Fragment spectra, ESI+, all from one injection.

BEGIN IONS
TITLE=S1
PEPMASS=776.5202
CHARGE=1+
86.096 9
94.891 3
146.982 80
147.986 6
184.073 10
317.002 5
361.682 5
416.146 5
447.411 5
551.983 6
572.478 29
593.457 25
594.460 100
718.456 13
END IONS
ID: Likely the lipid PC 34:4 (C42H76NO8P, [M+Na]+). Confidence 0.80. RT = 473 s.
Annotated peaks: 86.096 = C5H12N+; 146.982 = C2H5NaO4P+; 594.460 = C33H66NNaO4P+

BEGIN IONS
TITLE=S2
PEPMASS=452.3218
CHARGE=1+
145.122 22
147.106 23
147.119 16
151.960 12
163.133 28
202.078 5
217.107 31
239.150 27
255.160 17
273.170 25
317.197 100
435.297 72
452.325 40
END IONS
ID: By mass alone: 163.133 C8H19O3+, 145.122 C8H17O2+. RT = 473 s

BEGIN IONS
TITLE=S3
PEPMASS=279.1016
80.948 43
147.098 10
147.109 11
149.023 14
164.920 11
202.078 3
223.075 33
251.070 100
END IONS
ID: Tentative composition C18H15O3+. Confidence 0.67. RT = 474 s.
Annotated peaks: 149.023 = C8H5O3+; 223.075 = C15H11O2+ (C3H4O lost); 251.070 = C16H11O3+ (C2H4 lost)

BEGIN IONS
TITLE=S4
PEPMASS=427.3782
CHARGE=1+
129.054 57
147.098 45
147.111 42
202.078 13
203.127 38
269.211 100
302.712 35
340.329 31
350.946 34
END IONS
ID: C26H51O4+; most likely C26H50O4 as [M+H]+. No structure assigned. RT = 475 s

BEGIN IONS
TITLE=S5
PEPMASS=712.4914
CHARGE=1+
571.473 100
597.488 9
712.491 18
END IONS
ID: The ion is C39H71NO8P+. RT = 475 s

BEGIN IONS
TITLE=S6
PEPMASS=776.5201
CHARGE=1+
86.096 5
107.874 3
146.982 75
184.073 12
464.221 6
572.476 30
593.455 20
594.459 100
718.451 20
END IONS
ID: Likely the lipid PC 34:4 (C42H76NO8P, [M+Na]+). Confidence 0.81. RT = 476 s.
Annotated peaks: 86.096 = C5H12N+; 146.982 = C2H5NaO4P+; 572.476 = C31H68NNaO4P+; 593.455 = C39H61O4+; 718.451 = C39H68NaO8P+•

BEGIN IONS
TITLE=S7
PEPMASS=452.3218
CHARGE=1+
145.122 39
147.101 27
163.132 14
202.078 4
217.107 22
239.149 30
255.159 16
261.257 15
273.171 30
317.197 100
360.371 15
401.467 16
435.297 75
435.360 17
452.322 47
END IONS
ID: Tentative composition C22H46NO8+. RT = 476 s

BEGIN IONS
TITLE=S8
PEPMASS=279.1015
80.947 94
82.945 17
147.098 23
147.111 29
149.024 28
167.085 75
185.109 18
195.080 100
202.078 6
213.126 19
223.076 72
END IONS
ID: Tentative composition C18H15O3+. Confidence 0.57. RT = 477 s.
Annotated peaks: 149.024 = C8H5O3+; 167.085 = C13H11+; 195.080 = C14H11O+ (C4H4O2 lost); 223.076 = C15H11O2+ (C3H4O lost)

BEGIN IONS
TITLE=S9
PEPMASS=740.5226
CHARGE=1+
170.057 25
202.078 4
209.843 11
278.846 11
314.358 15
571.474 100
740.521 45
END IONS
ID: C41H75NO8P+; most likely C41H74NO8P as [M+H]+. No structure assigned. Class: Glycerophospholipids. Confidence 0.98. RT = 478 s.
Candidates for C41H74NO8P [M+H]+, with the chance of each: CCC=CCC=CCC=CCCCCCCCC(=O)OCC(COP(=O)(O)OCCN(C)C)OC(=O)CCCCCCCC=CCCCCCC 0.04; CCCCC=CCCCCCCCC(=O)OC(COC(=O)CCCCCCC=CCC=CCC=CCCCCC)COP(=O)(O)OCCN(C)C 0.04; CCCCC=CCCCCCCCC(=O)OCC(COP(=O)(O)OCCN(C)C)OC(=O)CCCCCCC=CCC=CCC=CCCCCC 0.04; other 0.88
Annotated peaks: 170.057 = C4H13NO4P+; 571.474 = C40H61NO+•; 740.521 = precursor

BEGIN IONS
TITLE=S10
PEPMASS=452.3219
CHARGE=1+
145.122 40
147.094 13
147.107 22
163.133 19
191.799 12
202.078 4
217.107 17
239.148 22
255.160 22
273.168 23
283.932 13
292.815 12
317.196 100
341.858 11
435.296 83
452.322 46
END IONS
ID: Tentative composition C22H46NO8+. RT = 479 s

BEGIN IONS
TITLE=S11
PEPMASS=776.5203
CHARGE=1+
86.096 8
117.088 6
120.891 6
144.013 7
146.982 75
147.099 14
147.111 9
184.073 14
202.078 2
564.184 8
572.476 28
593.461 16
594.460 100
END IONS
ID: Likely the lipid PC 34:4 (C42H76NO8P, [M+Na]+). Confidence 0.78. RT = 479 s.
Annotated peaks: 86.096 = C5H12N+; 146.982 = C2H5NaO4P+; 572.476 = C31H68NNaO4P+; 594.460 = C33H66NNaO4P+

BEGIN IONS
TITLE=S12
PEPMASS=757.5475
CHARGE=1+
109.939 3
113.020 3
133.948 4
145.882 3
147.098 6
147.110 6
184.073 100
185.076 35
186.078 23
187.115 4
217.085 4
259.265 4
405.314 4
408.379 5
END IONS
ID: Tentative composition C41H78N2O8P+. Another ion of the same compound would help confirm this. Confidence 0.75. RT = 480 s.
Annotated peaks: 184.073 = C5H15NO4P+; 217.085 = C13H13O3+; 405.314 = C29H41O+

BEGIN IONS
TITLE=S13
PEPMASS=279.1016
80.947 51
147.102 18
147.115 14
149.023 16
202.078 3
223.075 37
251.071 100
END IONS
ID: Tentative composition C18H15O3+. Confidence 0.67. RT = 480 s.
Annotated peaks: 149.023 = C8H5O3+; 223.075 = C15H11O2+ (C3H4O lost); 251.071 = C16H11O3+ (C2H4 lost)

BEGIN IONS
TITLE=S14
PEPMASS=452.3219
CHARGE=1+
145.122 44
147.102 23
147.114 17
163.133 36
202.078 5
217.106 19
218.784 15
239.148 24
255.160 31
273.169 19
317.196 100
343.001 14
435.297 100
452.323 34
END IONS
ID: Tentative composition C22H46NO8+. RT = 483 s

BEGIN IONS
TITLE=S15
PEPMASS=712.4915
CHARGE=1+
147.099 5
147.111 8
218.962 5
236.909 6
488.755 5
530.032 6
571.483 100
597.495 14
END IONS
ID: A weak lead: PA 36:5, C39H67O8P, [M+NH4]+. Confidence 0.61. RT = 483 s.
Annotated peaks: 571.483 = C34H68O4P+

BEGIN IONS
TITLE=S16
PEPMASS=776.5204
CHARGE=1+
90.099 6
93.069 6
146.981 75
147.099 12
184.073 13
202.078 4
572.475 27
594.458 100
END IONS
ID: Tentative composition C42H76NNaO8P+. Class: Glycerophospholipids. Confidence 0.81. RT = 483 s.
Annotated peaks: 146.981 = C2H5NaO4P+

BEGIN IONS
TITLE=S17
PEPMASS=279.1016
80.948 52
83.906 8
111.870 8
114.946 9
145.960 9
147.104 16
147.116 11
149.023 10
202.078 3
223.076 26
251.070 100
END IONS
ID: Tentative composition C18H15O3+. Confidence 0.67. RT = 483 s.
Annotated peaks: 149.023 = C8H5O3+; 223.076 = C15H11O2+ (C3H4O lost); 251.070 = C16H11O3+ (C2H4 lost)

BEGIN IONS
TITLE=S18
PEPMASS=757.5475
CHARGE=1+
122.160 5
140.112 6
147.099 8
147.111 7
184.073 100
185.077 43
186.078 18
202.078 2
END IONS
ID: Tentative composition C41H78N2O8P+. Another ion of the same compound would help confirm this. Confidence 0.70. RT = 484 s.
Annotated peaks: 184.073 = C5H15NO4P+

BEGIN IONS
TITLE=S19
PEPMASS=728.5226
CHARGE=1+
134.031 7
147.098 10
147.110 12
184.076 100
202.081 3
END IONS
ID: C40H75NO8P+; most likely C40H74NO8P as [M+H]+. No structure assigned. Class: Glycerophospholipids. Confidence 0.92. RT = 484 s.
Annotated peaks: 184.076 = C12H10NO+

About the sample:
Mass spectrometer: Orbitrap ID-X
Method: reverse phase, positive mode, MS/MS without DDA, Orbitrap ID-X
Run type: pooled QC
Project: Komagataella phaffii lipids RP IDX
